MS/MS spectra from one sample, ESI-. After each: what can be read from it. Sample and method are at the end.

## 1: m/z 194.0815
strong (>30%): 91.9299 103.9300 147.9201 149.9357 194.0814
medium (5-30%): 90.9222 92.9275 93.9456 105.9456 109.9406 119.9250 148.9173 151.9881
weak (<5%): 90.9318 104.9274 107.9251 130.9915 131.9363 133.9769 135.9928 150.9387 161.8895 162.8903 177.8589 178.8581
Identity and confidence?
Reads as inorganic or metal-containing ion. Confidence 0.80. The spectrum may be mixed. Observed at 17.2 min. CE 21.5.

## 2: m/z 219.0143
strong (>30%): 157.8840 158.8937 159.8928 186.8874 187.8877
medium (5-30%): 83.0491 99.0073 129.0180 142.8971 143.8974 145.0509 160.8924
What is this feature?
Reads as inorganic or metal-containing ion. Confidence 0.80. The spectrum may be mixed. Observed at 17.2 min. CE 21.5.

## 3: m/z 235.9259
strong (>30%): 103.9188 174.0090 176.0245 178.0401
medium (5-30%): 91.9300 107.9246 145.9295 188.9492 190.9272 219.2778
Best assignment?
Reads as inorganic or metal-containing ion. This scan alone may not settle the call. Confidence 0.78. Observed at 17.2 min. CE 21.5.

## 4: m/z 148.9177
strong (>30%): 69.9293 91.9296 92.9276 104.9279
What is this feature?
Reads as inorganic or metal-containing ion. Confidence 0.65. Observed at 17.2 min. CE 21.5.

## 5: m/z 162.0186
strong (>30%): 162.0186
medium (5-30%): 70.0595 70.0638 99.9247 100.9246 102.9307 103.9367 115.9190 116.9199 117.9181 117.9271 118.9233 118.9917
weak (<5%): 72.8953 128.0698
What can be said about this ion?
Reads as inorganic or metal-containing ion. Confidence 0.80. The spectrum may be mixed. Observed at 17.3 min. CE 21.5.

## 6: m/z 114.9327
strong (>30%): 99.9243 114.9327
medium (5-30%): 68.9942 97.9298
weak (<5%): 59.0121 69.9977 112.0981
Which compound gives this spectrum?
Reads as inorganic or metal-containing ion. This scan alone may not settle the call. Confidence 0.78. Observed at 17.3 min. CE 21.5.

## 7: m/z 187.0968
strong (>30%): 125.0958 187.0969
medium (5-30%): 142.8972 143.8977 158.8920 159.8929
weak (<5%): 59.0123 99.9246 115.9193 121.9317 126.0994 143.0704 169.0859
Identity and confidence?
Reads as inorganic or metal-containing ion. This scan alone may not settle the call. Confidence 0.78. Observed at 17.3 min. CE 21.5.

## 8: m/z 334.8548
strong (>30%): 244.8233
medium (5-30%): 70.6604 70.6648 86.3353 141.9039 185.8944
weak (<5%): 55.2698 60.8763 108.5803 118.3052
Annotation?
Reads as inorganic or metal-containing ion. Confidence 0.80. Observed at 17.3 min. CE 21.5.

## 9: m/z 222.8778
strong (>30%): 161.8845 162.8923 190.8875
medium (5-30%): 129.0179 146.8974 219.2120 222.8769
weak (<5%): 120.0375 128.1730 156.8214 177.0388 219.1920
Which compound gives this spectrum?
Reads as inorganic or metal-containing ion. Confidence 0.80. Observed at 17.3 min. CE 21.5.

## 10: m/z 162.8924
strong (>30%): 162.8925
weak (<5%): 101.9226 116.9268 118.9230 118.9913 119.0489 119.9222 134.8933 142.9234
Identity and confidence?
Reads as inorganic or metal-containing ion. This scan alone may not settle the call. Confidence 0.78. Observed at 17.3 min. CE 21.5.

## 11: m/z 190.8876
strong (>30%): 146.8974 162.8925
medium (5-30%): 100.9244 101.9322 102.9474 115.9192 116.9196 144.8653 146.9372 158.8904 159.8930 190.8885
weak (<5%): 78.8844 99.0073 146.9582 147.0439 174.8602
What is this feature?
Reads as inorganic or metal-containing ion. Confidence 0.80. The spectrum may be mixed. Observed at 17.3 min. CE 21.5.

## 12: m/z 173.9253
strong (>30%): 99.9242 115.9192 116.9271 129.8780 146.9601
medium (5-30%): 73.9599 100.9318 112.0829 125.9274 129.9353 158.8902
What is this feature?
Reads as inorganic or metal-containing ion. Confidence 0.80. Observed at 17.3 min. CE 21.5.

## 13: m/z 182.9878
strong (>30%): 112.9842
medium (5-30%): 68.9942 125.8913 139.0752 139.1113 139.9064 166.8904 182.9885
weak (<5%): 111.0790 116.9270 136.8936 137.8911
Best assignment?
Reads as inorganic or metal-containing ion. Confidence 0.80. Observed at 17.3 min. CE 21.5.

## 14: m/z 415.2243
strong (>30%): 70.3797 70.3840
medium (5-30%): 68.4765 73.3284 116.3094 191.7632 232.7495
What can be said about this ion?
Ion formula probably C23H31N2O5-. This scan alone may not settle the call. Much of the strong signal is not assigned to this ion. Observed at 17.3 min. CE 21.5.

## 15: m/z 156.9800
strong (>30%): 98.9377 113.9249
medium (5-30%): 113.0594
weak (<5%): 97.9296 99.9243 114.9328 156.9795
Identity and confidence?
Reads as inorganic or metal-containing ion. Confidence 0.80. Observed at 17.3 min. CE 21.5.

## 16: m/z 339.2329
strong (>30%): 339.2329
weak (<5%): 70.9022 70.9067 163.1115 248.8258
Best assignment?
Ion formula probably C23H31O2-. Observed at 17.3 min. CE 21.5.

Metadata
Sample origin: Solanum lycopersicum
Mass spectrometer: Thermo Q Exactive Plus Orbitrap
This injection: extract: isopropanol/chloroform/methanol lipid extraction; treatment: hypoxia (48 h waterlogging); material: roots; strain: Moneymaker; method: C30 reversed phase, negative mode; chromatography: Reversed phase; Thermo Accucore C30 (150 x 2.1mm,2.6um)
Title: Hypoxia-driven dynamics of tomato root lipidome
